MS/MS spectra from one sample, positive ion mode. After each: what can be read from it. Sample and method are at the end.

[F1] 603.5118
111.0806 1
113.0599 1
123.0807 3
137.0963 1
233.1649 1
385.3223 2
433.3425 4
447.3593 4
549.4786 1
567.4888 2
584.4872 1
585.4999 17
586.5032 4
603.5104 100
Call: Losses from the precursor: H2O to 585.4999, 2 H2O to 567.4888. By mass alone: 137.0963 C9H13O+, 123.0807 C8H11O+, 113.0599 C6H9O2+, 111.0806 C7H11O+. Candidate ion formulas, none certain: C37H67N2O4+ 0.38. It comes off at 448 s.

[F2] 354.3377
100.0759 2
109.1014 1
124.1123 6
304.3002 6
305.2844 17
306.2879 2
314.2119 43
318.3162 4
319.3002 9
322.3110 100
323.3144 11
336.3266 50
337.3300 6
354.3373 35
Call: Best ion formula, uncertain: C22H44NO2+. Confidence 0.67. It comes off at 444 s.
Assigned peaks: 124.1123 C8H14N+; 304.3002 C21H38N+; 305.2844 C21H37O+; 318.3162 C22H40N+; 319.3002 C22H39O+; 322.3110 C21H40NO+; 336.3266 C22H42NO+; 354.3373 C22H44NO2+ precursor

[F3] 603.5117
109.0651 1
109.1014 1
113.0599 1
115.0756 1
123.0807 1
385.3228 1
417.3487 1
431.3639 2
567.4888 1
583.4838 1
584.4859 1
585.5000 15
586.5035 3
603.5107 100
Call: Losses from the precursor: H2O to 585.5000. By mass alone: 123.0807 C8H11O+, 113.0599 C6H9O2+. Candidate ion formulas, none certain: C35H72O5P+ 0.36; C37H67N2O4+ 0.35; C40H68NaO2+ 0.28. It comes off at 442 s.

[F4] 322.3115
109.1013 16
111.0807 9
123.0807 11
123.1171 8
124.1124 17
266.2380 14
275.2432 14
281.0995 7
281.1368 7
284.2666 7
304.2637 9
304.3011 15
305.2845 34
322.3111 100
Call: Best ion formula, uncertain: C21H40NO+. Confidence 0.52. It comes off at 446 s.
Assigned peaks: 109.1013 C8H13+; 111.0807 C7H11O+; 123.0807 C8H11O+; 123.1171 C9H15+; 124.1124 C8H14N+; 304.3011 C21H38N+; 305.2845 C21H37O+; 322.3111 C21H40NO+ precursor

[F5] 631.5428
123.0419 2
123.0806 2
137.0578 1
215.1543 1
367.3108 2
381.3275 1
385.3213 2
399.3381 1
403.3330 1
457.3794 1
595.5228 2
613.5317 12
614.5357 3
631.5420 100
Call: Losses from the precursor: H2O to 613.5317, 2 H2O to 595.5228. By mass alone: 123.0806 C8H11O+. Candidate ion formulas, none certain: C39H71N2O4+ 0.45. It comes off at 471 s.

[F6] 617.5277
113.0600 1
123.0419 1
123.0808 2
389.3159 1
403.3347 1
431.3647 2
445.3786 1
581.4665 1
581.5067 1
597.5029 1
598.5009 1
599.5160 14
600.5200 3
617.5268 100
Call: Losses from the precursor: H2O to 599.5160. By mass alone: 123.0808 C8H11O+, 113.0600 C6H9O2+. Candidate ion formulas, none certain: C38H69N2O4+ 0.40; C36H74O5P+ 0.37. It comes off at 450 s.

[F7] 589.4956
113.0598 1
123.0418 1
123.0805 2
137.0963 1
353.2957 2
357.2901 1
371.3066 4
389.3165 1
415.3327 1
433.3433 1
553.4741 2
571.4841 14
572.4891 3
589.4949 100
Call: Losses from the precursor: H2O to 571.4841, 2 H2O to 553.4741. By mass alone: 137.0963 C9H13O+, 123.0805 C8H11O+, 113.0598 C6H9O2+. Candidate ion formulas, none certain: C36H65N2O4+ 0.46. It comes off at 447 s.

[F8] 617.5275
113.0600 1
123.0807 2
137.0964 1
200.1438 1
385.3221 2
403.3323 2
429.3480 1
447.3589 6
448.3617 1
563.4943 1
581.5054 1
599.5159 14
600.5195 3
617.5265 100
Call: Losses from the precursor: H2O to 599.5159. Candidate ion formulas, none certain: C38H69N2O4+ 0.84. The first would be C38H68N2O4 as [M+H]+. If C38H69N2O4+: peaks explained: 599.5159 C38H67N2O3+, 581.5054 C38H65N2O2+, 563.4943 C38H63N2O+, 447.3589 C27H47N2O3+, 429.3480 C27H45N2O2+, 403.3323 C25H43N2O2+, 385.3221 C25H41N2O+, 200.1438 C14H18N+, 137.0964 C9H13O+, 123.0807 C8H11O+, 113.0600 C6H9O2+. It comes off at 456 s.

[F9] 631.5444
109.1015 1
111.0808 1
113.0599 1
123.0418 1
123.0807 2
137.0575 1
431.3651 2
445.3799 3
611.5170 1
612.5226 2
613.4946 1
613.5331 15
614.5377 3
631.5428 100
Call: Losses from the precursor: H2O to 613.5331. By mass alone: 123.0807 C8H11O+, 113.0599 C6H9O2+, 111.0808 C7H11O+, 109.1015 C8H13+. Candidate ion formulas, none certain: C37H76O5P+ 0.14. It comes off at 456 s.

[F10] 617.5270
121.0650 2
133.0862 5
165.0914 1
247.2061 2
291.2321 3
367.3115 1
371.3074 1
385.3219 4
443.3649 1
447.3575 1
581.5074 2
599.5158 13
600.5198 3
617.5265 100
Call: Losses from the precursor: H2O to 599.5158, 2 H2O to 581.5074. By mass alone: 133.0862 C6H13O3+, 121.0650 C8H9O+. Often a marker: 133.0862 (polyethylene glycol unit); isomers are possible. Candidate ion formulas, none certain: C38H69N2O4+ 0.45; C36H74O5P+ 0.40. It comes off at 462 s.

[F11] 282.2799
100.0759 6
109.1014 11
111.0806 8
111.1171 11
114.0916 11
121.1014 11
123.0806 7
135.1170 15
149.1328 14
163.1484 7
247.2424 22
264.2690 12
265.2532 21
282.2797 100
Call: A weak lead: FA 18:1 amide, C18H35NO, [M+H]+. Confidence 0.52. It comes off at 493 s.
Assigned peaks: 100.0759 C5H10NO+; 109.1014 C8H13+; 111.0806 C7H11O+; 111.1171 C8H15+; 114.0916 C6H12NO+; 121.1014 C9H13+; 123.0806 C8H11O+; 135.1170 C10H15+; 149.1328 C11H17+; 247.2424 C18H31+; 264.2690 C18H34N+; 265.2532 C18H33O+; 282.2797 C18H36NO+ precursor

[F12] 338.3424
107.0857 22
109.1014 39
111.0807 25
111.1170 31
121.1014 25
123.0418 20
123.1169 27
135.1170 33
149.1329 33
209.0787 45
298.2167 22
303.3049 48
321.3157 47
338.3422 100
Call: A weak lead: FA 22:1 amide, C22H43NO, [M+H]+. Confidence 0.58. It comes off at 492 s.
Assigned peaks: 107.0857 C8H11+; 109.1014 C8H13+; 111.0807 C7H11O+; 111.1170 C8H15+; 121.1014 C9H13+; 123.1169 C9H15+; 135.1170 C10H15+; 149.1329 C11H17+; 303.3049 C22H39+; 321.3157 C22H41O+; 338.3422 C22H44NO+ precursor

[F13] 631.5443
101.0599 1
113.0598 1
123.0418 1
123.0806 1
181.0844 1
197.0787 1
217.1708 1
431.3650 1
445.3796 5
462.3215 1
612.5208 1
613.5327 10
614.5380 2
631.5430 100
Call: Losses from the precursor: H2O to 613.5327. By mass alone: 123.0806 C8H11O+, 113.0598 C6H9O2+, 101.0599 C5H9O2+. Candidate ion formulas, none certain: C37H76O5P+ 0.12. It comes off at 451 s.

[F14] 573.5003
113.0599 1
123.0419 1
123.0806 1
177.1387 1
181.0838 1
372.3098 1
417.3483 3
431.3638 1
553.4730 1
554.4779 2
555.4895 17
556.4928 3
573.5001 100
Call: Losses from the precursor: H2O to 555.4895. Candidate ion formulas, none certain: C36H65N2O3+ 0.64. The first would be C36H64N2O3 as [M+H]+. If C36H65N2O3+: assigned ions: 555.4895 C36H63N2O2+, 431.3638 C27H47N2O2+, 417.3483 C26H45N2O2+, 123.0806 C8H11O+, 113.0599 C6H9O2+. It comes off at 469 s.

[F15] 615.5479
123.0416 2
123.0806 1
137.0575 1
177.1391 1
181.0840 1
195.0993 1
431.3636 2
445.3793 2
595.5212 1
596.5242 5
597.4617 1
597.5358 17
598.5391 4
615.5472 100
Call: Losses from the precursor: H2O to 597.5358. By mass alone: 123.0806 C8H11O+. It comes off at 490 s.

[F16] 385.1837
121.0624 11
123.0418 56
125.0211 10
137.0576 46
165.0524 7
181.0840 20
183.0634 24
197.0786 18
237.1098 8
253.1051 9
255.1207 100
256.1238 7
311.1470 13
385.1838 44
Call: Best ion formula, uncertain: C17H30NaO8+. Confidence 0.60. It comes off at 635 s.
Assigned peaks: 121.0624 C6H10NaO+; 123.0418 C5H8NaO2+; 125.0211 C4H6NaO3+; 137.0576 C6H10NaO2+; 165.0524 C7H10NaO3+; 181.0840 C8H14NaO3+; 183.0634 C7H12NaO4+; 197.0786 C8H14NaO4+; 237.1098 C11H18NaO4+; 253.1051 C11H18NaO5+; 255.1207 C11H20NaO5+; 311.1470 C14H24NaO6+; 385.1838 C17H30NaO8+ precursor

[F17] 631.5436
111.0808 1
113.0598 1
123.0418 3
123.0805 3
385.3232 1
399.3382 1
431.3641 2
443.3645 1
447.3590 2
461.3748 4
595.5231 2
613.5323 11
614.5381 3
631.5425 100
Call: Losses from the precursor: H2O to 613.5323, 2 H2O to 595.5231. By mass alone: 123.0805 C8H11O+, 113.0598 C6H9O2+, 111.0808 C7H11O+. Candidate ion formulas, none certain: C39H71N2O4+ 0.26. It comes off at 466 s.

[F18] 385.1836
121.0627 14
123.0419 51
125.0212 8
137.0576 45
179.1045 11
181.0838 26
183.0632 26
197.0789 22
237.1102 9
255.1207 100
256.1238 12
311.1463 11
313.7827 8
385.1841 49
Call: Best ion formula, uncertain: C17H30NaO8+. Confidence 0.60. It comes off at 621 s.
Assigned peaks: 121.0627 C6H10NaO+; 123.0419 C5H8NaO2+; 125.0212 C4H6NaO3+; 137.0576 C6H10NaO2+; 179.1045 C9H16NaO2+; 181.0838 C8H14NaO3+; 183.0632 C7H12NaO4+; 197.0789 C8H14NaO4+; 237.1102 C11H18NaO4+; 255.1207 C11H20NaO5+; 311.1463 C14H24NaO6+; 385.1841 C17H30NaO8+ precursor

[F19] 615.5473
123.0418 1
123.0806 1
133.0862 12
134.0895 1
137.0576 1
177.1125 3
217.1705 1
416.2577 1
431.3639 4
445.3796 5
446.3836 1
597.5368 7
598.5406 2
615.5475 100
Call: Losses from the precursor: H2O to 597.5368. Candidate ion formulas, none certain: C39H71N2O3+ 0.53; C37H76O4P+ 0.47. The first would be C39H70N2O3 as [M+H]+. If C39H71N2O3+: assigned ions: 597.5368 C39H69N2O2+, 445.3796 C28H49N2O2+, 431.3639 C27H47N2O2+, 217.1705 C14H21N2+, 123.0806 C8H11O+. It comes off at 479 s.

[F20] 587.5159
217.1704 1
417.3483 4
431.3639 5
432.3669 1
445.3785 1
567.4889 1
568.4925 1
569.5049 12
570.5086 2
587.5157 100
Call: Losses from the precursor: H2O to 569.5049. Candidate ion formulas, none certain: C37H67N2O3+ 0.63; C35H72O4P+ 0.35. The first would be C37H66N2O3 as [M+H]+. If C37H67N2O3+: peaks explained: 569.5049 C37H65N2O2+, 445.3785 C28H49N2O2+, 431.3639 C27H47N2O2+, 417.3483 C26H45N2O2+, 217.1704 C14H21N2+. It comes off at 471 s.

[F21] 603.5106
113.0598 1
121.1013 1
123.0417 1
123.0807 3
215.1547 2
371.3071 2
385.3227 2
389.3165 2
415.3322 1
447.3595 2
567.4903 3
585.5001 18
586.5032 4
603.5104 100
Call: Losses from the precursor: H2O to 585.5001, 2 H2O to 567.4903. Candidate ion formulas, none certain: C37H67N2O4+ 0.65. The first would be C37H66N2O4 as [M+H]+. If C37H67N2O4+: assigned ions: 585.5001 C37H65N2O3+, 567.4903 C37H63N2O2+, 447.3595 C27H47N2O3+, 415.3322 C26H43N2O2+, 389.3165 C24H41N2O2+, 385.3227 C25H41N2O+, 371.3071 C24H39N2O+, 215.1547 C14H19N2+, 123.0807 C8H11O+, 121.1013 C9H13+, 113.0598 C6H9O2+. It comes off at 464 s.

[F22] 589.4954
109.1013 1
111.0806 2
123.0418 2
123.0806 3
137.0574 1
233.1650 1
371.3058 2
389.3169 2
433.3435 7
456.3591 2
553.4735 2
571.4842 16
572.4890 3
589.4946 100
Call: Losses from the precursor: H2O to 571.4842, 2 H2O to 553.4735. Candidate ion formulas, none certain: C36H65N2O4+ 0.51. The first would be C36H64N2O4 as [M+H]+. If C36H65N2O4+: main product ions: 571.4842 C36H63N2O3+, 553.4735 C36H61N2O2+, 433.3435 C26H45N2O3+, 389.3169 C24H41N2O2+, 371.3058 C24H39N2O+, 233.1650 C14H21N2O+, 123.0806 C8H11O+, 111.0806 C7H11O+, 109.1013 C8H13+. It comes off at 442 s.

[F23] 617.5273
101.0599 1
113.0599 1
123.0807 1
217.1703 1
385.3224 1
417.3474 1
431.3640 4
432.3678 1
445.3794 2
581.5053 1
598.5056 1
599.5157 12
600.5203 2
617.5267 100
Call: Losses from the precursor: H2O to 599.5157. By mass alone: 123.0807 C8H11O+, 113.0599 C6H9O2+. Candidate ion formulas, none certain: C36H74O5P+ 0.46; C38H69N2O4+ 0.35; C41H70NaO2+ 0.13. It comes off at 445 s.

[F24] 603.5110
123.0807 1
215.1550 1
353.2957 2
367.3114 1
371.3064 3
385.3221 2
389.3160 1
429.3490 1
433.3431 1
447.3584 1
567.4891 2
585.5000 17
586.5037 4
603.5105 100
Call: Losses from the precursor: H2O to 585.5000, 2 H2O to 567.4891. Candidate ion formulas, none certain: C37H67N2O4+ 0.59; C35H72O5P+ 0.40. The first would be C37H66N2O4 as [M+H]+. If C37H67N2O4+: main product ions: 585.5000 C37H65N2O3+, 567.4891 C37H63N2O2+, 447.3584 C27H47N2O3+, 433.3431 C26H45N2O3+, 429.3490 C27H45N2O2+, 389.3160 C24H41N2O2+, 385.3221 C25H41N2O+, 371.3064 C24H39N2O+, 215.1550 C14H19N2+, 123.0807 C8H11O+. It comes off at 459 s.

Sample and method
Organism or sample type: Streptomyces sp.
Mass spectrometer: Q Exactive
Study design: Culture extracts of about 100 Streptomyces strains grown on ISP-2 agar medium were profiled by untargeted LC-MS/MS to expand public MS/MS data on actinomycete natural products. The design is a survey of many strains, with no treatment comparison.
This injection: material: culture extract; method: C18 reversed phase, positive mode DDA, Q Exactive; medium: ISP-2 agar; extract: methanol; time: 14 days
Study: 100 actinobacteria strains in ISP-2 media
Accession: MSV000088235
